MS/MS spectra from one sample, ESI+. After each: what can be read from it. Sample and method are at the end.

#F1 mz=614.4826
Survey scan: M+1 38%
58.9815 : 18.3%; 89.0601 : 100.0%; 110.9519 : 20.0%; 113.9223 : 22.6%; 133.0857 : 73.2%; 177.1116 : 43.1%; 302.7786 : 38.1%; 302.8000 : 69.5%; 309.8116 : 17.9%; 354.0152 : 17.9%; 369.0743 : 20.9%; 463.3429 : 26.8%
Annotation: Tentative composition C31H68NO10+. Some main peaks are unassigned, so the spectrum may be mixed. tR 24.4 min. CE 30.

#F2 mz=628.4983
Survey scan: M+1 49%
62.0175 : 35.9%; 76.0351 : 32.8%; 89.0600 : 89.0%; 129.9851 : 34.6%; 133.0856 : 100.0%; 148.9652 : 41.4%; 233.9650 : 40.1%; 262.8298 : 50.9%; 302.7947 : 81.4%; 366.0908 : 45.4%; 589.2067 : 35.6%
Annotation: Tentative composition C32H70NO10+. Some main peaks are unassigned, so the spectrum may be mixed. tR 24.4 min. CE 30.

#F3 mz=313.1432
57.0704 : 15.5% (C4H9+); 91.0546 : 100.0% (C7H7+); 111.1166 : 13.2% (C8H15+); 142.1588 : 62.2%; 149.0230 : 42.0% (C8H5O3+ (loss of C11H16O)); 172.1690 : 69.8%; 271.2250 : 13.3%; 302.7895 : 22.1%
Annotation: [M+H]+ of C19H20O4; a weak lead is Benzyl butyl phthalate, CCCCOC(=O)c1ccccc1C(=O)OCc1ccccc1 or something close to it. Likely class: Benzene and substituted derivatives. (p = 0.65) The spectrum may be mixed. tR 24.4 min. CE 30.
Ranked candidates for C19H20O4 [M+H]+: 0.26 Benzyl butyl phthalate, CCCCOC(=O)c1ccccc1C(=O)OCc1ccccc1; 0.74 not listed

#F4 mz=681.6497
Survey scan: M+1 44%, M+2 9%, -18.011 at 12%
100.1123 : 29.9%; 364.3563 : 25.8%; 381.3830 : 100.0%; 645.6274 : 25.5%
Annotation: Ion formula C42H85N2O4+; adduct and structure open. tR 24.4 min. CE 30.

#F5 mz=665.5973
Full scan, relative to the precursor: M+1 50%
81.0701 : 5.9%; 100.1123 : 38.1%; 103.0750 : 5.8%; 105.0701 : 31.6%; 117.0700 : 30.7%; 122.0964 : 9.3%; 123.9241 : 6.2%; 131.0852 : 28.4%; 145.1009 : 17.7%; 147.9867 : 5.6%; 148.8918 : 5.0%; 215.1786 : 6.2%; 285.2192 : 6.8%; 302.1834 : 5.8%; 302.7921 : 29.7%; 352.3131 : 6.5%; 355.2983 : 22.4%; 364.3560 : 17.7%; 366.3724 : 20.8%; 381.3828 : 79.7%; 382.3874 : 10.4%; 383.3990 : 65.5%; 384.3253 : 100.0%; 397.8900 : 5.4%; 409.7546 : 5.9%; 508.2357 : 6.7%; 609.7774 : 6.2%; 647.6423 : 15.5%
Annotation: No confident match or formula. tR 24.4 min. CE 30.

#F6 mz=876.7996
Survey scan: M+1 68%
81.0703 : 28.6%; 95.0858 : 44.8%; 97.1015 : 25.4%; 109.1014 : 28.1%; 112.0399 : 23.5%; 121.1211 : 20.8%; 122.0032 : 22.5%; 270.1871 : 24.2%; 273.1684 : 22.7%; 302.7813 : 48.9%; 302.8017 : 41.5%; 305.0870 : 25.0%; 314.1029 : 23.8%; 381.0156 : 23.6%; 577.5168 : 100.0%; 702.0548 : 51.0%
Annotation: Ion formula C55H106NO6+; adduct and structure open. A better scan would help confirm this. tR 24.4 min. CE 30.

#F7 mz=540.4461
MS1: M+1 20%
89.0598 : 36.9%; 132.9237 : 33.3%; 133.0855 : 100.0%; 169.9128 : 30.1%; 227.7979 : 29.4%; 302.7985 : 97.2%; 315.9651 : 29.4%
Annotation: Tentative composition C28H62NO8+. Some main peaks are unassigned, so the spectrum may be mixed. tR 24.4 min. CE 30.

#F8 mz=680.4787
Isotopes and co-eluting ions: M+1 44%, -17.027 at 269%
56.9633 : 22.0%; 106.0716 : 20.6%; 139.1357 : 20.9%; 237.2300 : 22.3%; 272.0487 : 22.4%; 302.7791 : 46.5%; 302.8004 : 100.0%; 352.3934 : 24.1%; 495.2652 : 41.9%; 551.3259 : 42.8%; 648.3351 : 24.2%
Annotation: Tentative composition C42H67NO4P+. This ion alone may not settle the call. Some main peaks are unassigned, so the spectrum may be mixed. tR 24.4 min. CE 30.

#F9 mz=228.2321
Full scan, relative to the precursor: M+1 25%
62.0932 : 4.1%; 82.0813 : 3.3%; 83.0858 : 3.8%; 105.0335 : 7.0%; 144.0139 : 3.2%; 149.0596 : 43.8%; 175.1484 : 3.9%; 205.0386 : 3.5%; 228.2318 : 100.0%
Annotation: Not annotated. tR 24.5 min. CE 30.

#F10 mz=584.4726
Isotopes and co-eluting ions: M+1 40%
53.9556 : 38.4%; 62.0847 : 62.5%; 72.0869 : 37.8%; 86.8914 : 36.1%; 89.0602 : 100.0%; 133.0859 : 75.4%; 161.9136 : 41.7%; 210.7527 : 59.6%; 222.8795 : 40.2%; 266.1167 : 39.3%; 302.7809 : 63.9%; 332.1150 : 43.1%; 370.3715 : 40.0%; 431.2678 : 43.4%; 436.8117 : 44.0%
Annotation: Likely formula C30H62O9 ([M+NH4]+, ion C30H66NO9+). Some main peaks are unassigned, so the spectrum may be mixed. tR 24.5 min. CE 30.

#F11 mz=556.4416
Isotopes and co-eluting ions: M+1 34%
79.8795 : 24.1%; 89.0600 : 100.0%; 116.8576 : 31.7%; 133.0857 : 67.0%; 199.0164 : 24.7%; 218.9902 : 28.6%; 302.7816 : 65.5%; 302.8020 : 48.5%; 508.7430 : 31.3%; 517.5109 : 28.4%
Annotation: Tentative composition C28H62NO9+. Some main peaks are unassigned, so the spectrum may be mixed. tR 24.5 min. CE 30.

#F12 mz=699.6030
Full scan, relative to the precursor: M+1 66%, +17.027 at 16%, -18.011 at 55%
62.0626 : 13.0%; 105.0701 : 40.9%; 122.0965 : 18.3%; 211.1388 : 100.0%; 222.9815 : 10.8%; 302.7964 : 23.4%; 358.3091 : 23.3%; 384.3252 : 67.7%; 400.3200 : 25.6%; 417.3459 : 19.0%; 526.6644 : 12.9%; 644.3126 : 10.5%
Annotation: No confident match or formula. tR 24.5 min. CE 30.

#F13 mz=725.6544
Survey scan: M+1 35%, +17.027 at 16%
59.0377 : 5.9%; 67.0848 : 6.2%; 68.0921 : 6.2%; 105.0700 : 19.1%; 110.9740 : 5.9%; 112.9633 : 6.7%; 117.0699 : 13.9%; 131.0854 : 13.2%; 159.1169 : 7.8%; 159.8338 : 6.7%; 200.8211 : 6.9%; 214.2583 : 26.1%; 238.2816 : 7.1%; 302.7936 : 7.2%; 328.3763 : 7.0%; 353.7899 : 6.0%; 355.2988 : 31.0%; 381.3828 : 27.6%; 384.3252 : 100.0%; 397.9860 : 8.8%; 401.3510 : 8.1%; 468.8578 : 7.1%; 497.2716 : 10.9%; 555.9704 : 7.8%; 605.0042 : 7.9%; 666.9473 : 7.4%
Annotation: No confident match or formula. tR 24.5 min. CE 30.

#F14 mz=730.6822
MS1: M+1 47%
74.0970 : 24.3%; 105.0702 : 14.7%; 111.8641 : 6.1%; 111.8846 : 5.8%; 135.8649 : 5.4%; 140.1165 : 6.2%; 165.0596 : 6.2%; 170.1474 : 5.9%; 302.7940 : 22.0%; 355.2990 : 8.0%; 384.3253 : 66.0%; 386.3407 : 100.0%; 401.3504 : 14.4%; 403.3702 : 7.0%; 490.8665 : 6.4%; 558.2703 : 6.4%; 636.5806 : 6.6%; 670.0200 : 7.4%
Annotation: Formula candidates: C44H93NO4P+ 0.47. tR 24.5 min. CE 30.

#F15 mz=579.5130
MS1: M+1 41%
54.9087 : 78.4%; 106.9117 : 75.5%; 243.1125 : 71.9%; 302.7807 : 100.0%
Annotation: Likely inorganic or metal-containing ion. (p = 0.65). tR 24.5 min. CE 30.

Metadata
Acquired on: Thermo Q Exactive HF-X Orbitrap
Run details: run type: pooled QC; method: data-dependent MS2, positive mode; chromatography: Reversed phase; Thermo Accucore C30 (150 x 2.1mm,2.6um); material: Hep3B Cells
Data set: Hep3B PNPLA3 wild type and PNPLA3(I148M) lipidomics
